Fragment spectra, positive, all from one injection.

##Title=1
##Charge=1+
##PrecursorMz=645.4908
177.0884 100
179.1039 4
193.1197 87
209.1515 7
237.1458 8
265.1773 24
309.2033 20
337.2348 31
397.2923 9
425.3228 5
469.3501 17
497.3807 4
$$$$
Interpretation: No formula scored well. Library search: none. Eluted at 10.4 min.

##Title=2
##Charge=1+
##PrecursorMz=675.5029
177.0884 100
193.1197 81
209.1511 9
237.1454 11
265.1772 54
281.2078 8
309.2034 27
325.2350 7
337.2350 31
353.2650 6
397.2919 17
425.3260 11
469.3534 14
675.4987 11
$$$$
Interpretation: No formula scored well. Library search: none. Eluted at 10.5 min.

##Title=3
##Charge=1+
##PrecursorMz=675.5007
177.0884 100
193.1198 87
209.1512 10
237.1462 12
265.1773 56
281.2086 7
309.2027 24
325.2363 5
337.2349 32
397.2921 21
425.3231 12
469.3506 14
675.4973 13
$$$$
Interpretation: No formula scored well. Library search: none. Eluted at 10.5 min.

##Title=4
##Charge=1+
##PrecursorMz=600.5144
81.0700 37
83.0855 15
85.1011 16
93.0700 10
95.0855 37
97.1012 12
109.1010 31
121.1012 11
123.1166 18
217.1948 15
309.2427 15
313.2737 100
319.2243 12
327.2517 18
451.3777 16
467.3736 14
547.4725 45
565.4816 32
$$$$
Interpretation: Fragments with one fitting formula: 123.1166 C9H15+, 121.1012 C9H13+, 109.1010 C8H13+, 97.1012 C7H13+, 95.0855 C7H11+, 93.0700 C7H9+, 85.1011 C6H13+, 83.0855 C6H11+, 81.0700 C6H9+. No formula scored well. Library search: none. Eluted at 10.9 min.

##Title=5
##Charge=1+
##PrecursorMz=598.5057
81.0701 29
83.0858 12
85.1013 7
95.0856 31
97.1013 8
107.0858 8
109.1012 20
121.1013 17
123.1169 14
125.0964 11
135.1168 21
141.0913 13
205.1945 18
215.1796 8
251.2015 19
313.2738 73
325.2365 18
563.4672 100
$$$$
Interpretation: Best ion formula, uncertain: C35H68NO6+. Eluted at 10.7 min.
Assigned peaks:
- 81.0701: C6H9+
- 83.0858: C6H11+
- 85.1013: C6H13+
- 95.0856: C7H11+
- 97.1013: C7H13+
- 107.0858: C8H11+
- 109.1012: C8H13+
- 121.1013: C9H13+
- 123.1169: C9H15+
- 125.0964: C8H13O+
- 135.1168: C10H15+
- 141.0913: C8H13O2+
- 205.1945: C15H25+
- 215.1796: C16H23+
- 251.2015: C16H27O2+
- 313.2738: C19H37O3+
- 325.2365: C19H33O4+
- 563.4672: C35H63O5+ (H2O + NH3 lost)

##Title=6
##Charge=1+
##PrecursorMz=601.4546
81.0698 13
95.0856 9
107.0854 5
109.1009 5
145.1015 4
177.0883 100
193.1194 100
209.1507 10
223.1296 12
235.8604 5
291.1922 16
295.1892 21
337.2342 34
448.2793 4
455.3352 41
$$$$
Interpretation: Fragments with one fitting formula: 109.1009 C8H13+, 107.0854 C8H11+, 95.0856 C7H11+, 81.0698 C6H9+. No formula scored well. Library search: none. Eluted at 10.2 min.

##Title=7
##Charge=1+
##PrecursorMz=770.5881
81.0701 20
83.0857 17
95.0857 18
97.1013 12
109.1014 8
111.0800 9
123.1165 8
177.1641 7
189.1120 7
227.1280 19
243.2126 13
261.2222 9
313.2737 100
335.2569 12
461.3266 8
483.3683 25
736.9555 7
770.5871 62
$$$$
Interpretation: Fragments with one fitting formula: 123.1165 C9H15+, 109.1014 C8H13+, 97.1013 C7H13+, 95.0857 C7H11+, 83.0857 C6H11+, 81.0701 C6H9+. No formula scored well. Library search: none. Eluted at 10.8 min.

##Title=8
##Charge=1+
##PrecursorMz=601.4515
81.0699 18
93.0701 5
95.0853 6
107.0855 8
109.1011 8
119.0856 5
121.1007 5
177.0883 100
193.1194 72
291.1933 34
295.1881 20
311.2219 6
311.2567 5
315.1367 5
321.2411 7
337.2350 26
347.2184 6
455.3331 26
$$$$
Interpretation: Fragments with one fitting formula: 121.1007 C9H13+, 109.1011 C8H13+, 107.0855 C8H11+, 95.0853 C7H11+, 93.0701 C7H9+, 81.0699 C6H9+. No formula scored well. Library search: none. Eluted at 10.1 min.

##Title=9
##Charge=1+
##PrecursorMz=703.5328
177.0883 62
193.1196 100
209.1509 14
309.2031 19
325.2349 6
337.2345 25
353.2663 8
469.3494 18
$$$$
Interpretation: Tentative formulas, best first: C37H76NaO10+, score 0.17. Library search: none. Eluted at 10.3 min.

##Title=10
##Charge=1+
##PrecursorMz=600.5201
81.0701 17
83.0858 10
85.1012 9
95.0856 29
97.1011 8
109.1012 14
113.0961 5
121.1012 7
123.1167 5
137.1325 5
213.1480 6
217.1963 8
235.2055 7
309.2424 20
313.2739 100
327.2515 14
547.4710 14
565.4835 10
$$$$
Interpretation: Best ion formula, uncertain: C35H70NO6+. Eluted at 11.0 min.
Assigned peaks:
- 81.0701: C6H9+
- 83.0858: C6H11+
- 85.1012: C6H13+
- 95.0856: C7H11+
- 97.1011: C7H13+
- 109.1012: C8H13+
- 113.0961: C7H13O+
- 121.1012: C9H13+
- 123.1167: C9H15+
- 137.1325: C10H17+
- 213.1480: C12H21O3+
- 217.1963: C16H25+
- 235.2055: C16H27O+
- 309.2424: C19H33O3+
- 313.2739: C19H37O3+
- 327.2515: C19H35O4+
- 547.4710: C35H63O4+ (2 H2O + NH3 lost)
- 565.4835: C35H65O5+ (H2O + NH3 lost)

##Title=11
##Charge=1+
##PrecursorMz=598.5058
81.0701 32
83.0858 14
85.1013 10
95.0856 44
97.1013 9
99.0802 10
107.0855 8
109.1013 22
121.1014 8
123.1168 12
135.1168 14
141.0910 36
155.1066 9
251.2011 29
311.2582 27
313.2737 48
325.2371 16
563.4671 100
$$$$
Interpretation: Best ion formula, uncertain: C35H68NO6+. Eluted at 10.5 min.
Assigned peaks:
- 81.0701: C6H9+
- 83.0858: C6H11+
- 85.1013: C6H13+
- 95.0856: C7H11+
- 97.1013: C7H13+
- 99.0802: C6H11O+
- 107.0855: C8H11+
- 109.1013: C8H13+
- 121.1014: C9H13+
- 123.1168: C9H15+
- 135.1168: C10H15+
- 141.0910: C8H13O2+
- 155.1066: C9H15O2+
- 251.2011: C16H27O2+
- 311.2582: C19H35O3+
- 313.2737: C19H37O3+
- 325.2371: C19H33O4+
- 563.4671: C35H63O5+ (H2O + NH3 lost)

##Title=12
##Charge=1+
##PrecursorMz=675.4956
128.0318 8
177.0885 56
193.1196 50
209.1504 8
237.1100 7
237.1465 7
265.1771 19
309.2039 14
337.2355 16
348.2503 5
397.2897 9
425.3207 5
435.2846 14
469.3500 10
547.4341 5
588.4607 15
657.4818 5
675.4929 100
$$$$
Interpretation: Best ion formula, uncertain: C37H68N2NaO7+. This scan alone may not settle the call. Eluted at 10.4 min.
Candidates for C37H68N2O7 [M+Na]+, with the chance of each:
- CC(C)CCCCCCCC=CCCC(=O)OC(CCCCCCCCCCCC(C)C)CC(=O)NCC(=O)NC(CO)C(=O)O, p=31%
- CCCCCC=CCCCCCCCC(=O)OC(CCCCCCCC)CCCCCCCC(=O)NCC(=O)NC(CO)C(=O)O, p=8%
- other, p=61%
Assigned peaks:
- 128.0318: C3H7NNaO3+
- 177.0885: C9H14NaO2+
- 193.1196: C10H18NaO2+
- 237.1100: C11H18NaO4+
- 237.1465: C12H22NaO3+
- 309.2039: C16H30NaO4+
- 337.2355: C18H34NaO4+
- 348.2503: C19H35NNaO3+
- 397.2897: C18H41N2O7+
- 425.3207: C20H45N2O7+
- 469.3500: C25H50NaO6+
- 657.4818: C37H66N2NaO6+ (H2O lost)
- 675.4929: C37H68N2NaO7+ (precursor)

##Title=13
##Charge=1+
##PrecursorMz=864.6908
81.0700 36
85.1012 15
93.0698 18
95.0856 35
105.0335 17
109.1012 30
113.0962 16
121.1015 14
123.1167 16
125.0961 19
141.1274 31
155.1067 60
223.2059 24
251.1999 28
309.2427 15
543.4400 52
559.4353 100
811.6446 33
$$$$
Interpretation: Fragments with one fitting formula: 155.1067 C9H15O2+, 125.0961 C8H13O+, 123.1167 C9H15+, 121.1015 C9H13+, 113.0962 C7H13O+, 109.1012 C8H13+, 95.0856 C7H11+, 93.0698 C7H9+, 85.1012 C6H13+, 81.0700 C6H9+. No formula scored well. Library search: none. Eluted at 10.6 min.

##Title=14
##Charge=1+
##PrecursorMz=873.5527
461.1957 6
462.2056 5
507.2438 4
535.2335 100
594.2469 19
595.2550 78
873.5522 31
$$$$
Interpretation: C54H73N4O6+; most likely C54H72N4O6 as [M+H]+. No structure assigned. Class: Tetrapyrroles and derivatives. Eluted at 10.0 min.
Candidates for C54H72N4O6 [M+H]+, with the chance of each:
- CCC1=C(C)c2cc3[nH]c(cc4nc(c5c6[nH]c(cc1n2)c(C)c6C(=O)C5C(=O)OC)C(CCC(=O)OCC=C(C)CCCC(C)CCCC(C)CCCC(C)C)C4C)c(C)c3C=O, p=30%
- C=CC1=C(C)C2=NC1=CC1=NC(=CC3=C(C)C4=C(O)C(O)(C(=O)OC)C(=C5NC(=C2)CC5CCC(=O)OCC=C(C)CCCC(C)CCCC(C)CCCC(C)C)C4=N3)C(CC)=C1C, p=5%
- other, p=65%
Assigned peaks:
- 462.2056: C31H28NO3+
- 535.2335: C32H31N4O4+
- 594.2469: C34H34N4O6+•
- 595.2550: C34H35N4O6+
- 873.5522: C54H73N4O6+ (precursor)

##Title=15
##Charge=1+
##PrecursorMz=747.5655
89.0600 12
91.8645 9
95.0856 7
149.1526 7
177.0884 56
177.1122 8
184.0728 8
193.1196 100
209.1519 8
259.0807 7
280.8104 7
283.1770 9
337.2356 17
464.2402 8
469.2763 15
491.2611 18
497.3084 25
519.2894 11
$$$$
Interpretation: Fragments with one fitting formula: 95.0856 C7H11+, 89.0600 C4H9O2+. No formula scored well. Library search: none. Eluted at 10.1 min.

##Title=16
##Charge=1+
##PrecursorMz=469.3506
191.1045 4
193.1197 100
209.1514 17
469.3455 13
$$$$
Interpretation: Tentative formulas, best first: C25H50NaO6+, score 0.20. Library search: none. Eluted at 10.5 min.

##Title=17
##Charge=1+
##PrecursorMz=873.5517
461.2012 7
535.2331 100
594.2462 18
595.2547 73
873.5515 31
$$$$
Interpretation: C54H73N4O6+; most likely C54H72N4O6 as [M+H]+. No structure assigned. Class: Tetrapyrroles and derivatives. Eluted at 10.3 min.
Candidates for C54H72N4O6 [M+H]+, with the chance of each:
- CCC1=C(C)c2cc3[nH]c(cc4nc(c5c6[nH]c(cc1n2)c(C)c6C(=O)C5C(=O)OC)C(CCC(=O)OCC=C(C)CCCC(C)CCCC(C)CCCC(C)C)C4C)c(C)c3C=O, p=30%
- C=CC1=C(C)C2=NC1=CC1=NC(=CC3=C(C)C4=C(O)C(O)(C(=O)OC)C(=C5NC(=C2)CC5CCC(=O)OCC=C(C)CCCC(C)CCCC(C)CCCC(C)C)C4=N3)C(CC)=C1C, p=5%
- other, p=65%
Assigned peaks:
- 461.2012: C34H25N2+
- 535.2331: C32H31N4O4+
- 594.2462: C34H34N4O6+•
- 595.2547: C34H35N4O6+
- 873.5515: C54H73N4O6+ (precursor)

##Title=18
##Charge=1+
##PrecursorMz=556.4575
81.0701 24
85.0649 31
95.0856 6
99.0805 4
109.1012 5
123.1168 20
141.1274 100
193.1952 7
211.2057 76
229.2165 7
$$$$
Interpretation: C32H62NO6+; most likely C32H58O6 as [M+NH4]+. No structure assigned. Eluted at 10.3 min.
Assigned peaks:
- 81.0701: C6H9+
- 85.0649: C5H9O+
- 95.0856: C7H11+
- 99.0805: C6H11O+
- 109.1012: C8H13+
- 123.1168: C9H15+
- 141.1274: C9H17O+
- 193.1952: C14H25+
- 211.2057: C14H27O+
- 229.2165: C14H29O2+

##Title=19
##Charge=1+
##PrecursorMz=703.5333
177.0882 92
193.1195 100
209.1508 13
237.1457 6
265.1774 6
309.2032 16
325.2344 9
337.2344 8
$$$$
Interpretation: No formula scored well. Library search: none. Eluted at 10.1 min.

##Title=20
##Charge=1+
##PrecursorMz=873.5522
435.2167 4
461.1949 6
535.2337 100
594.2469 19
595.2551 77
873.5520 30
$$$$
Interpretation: C54H73N4O6+; most likely C54H72N4O6 as [M+H]+. No structure assigned. Eluted at 10.1 min.
Candidates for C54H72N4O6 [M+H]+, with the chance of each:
- CCC1=C(C)c2cc3[nH]c(cc4nc(c5c6[nH]c(cc1n2)c(C)c6C(=O)C5C(=O)OC)C(CCC(=O)OCC=C(C)CCCC(C)CCCC(C)CCCC(C)C)C4C)c(C)c3C=O, p=30%
- C=CC1=C(C)C2=NC1=CC1=NC(=CC3=C(C)C4=C(O)C(O)(C(=O)OC)C(=C5NC(=C2)CC5CCC(=O)OCC=C(C)CCCC(C)CCCC(C)CCCC(C)C)C4=N3)C(CC)=C1C, p=5%
- other, p=65%
Assigned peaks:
- 461.1949: C28H29O6+
- 535.2337: C32H31N4O4+
- 594.2469: C34H34N4O6+•
- 595.2551: C34H35N4O6+
- 873.5520: C54H73N4O6+ (precursor)

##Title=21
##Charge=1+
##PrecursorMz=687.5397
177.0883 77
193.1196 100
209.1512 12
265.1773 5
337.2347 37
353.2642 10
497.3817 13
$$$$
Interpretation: No formula scored well. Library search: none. Eluted at 10.9 min.

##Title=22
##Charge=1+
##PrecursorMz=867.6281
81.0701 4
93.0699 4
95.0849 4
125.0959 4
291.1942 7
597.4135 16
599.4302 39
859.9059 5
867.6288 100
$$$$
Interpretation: Fragments with one fitting formula: 95.0849 C7H11+, 93.0699 C7H9+, 81.0701 C6H9+. No formula scored well. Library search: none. Eluted at 10.8 min.

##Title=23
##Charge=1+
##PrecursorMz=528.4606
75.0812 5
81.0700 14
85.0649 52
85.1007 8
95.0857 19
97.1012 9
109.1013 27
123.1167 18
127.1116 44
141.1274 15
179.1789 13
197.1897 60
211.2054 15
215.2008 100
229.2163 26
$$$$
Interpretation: Tentative formulas, best first: C31H62NO5+, score 0.65. If C31H62NO5+: assigned ions: 229.2163 C14H29O2+, 215.2008 C13H27O2+, 211.2054 C14H27O+, 197.1897 C13H25O+, 179.1789 C13H23+, 141.1274 C9H17O+, 127.1116 C8H15O+, 123.1167 C9H15+, 109.1013 C8H13+, 97.1012 C7H13+, 95.0857 C7H11+, 85.1007 C6H13+, 85.0649 C5H9O+, 81.0700 C6H9+, 75.0812 C4H11O+. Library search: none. Eluted at 11.0 min.

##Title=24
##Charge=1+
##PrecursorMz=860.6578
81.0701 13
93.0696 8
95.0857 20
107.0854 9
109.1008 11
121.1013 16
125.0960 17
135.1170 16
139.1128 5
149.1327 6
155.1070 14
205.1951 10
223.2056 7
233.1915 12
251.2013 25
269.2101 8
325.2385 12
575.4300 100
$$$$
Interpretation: Fragments with one fitting formula: 155.1070 C9H15O2+, 149.1327 C11H17+, 135.1170 C10H15+, 121.1013 C9H13+, 109.1008 C8H13+, 107.0854 C8H11+, 95.0857 C7H11+, 93.0696 C7H9+, 81.0701 C6H9+. No formula scored well. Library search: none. Eluted at 10.8 min.

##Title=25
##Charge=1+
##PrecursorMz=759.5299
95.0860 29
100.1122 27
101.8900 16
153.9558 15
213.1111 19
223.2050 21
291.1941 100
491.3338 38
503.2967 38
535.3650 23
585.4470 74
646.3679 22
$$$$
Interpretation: Fragments with one fitting formula: 100.1122 C6H14N+, 95.0860 C7H11+. Tentative formulas, best first: C40H76N2O9P+, score 0.15. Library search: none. Eluted at 10.7 min.

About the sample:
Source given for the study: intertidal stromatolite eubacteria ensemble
Acquired on: Q Exactive
Preparation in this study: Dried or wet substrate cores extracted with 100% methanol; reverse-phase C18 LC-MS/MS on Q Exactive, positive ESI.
Material: stromatolite substrate core
Core depth: top
Extract: methanol (100%)
Method: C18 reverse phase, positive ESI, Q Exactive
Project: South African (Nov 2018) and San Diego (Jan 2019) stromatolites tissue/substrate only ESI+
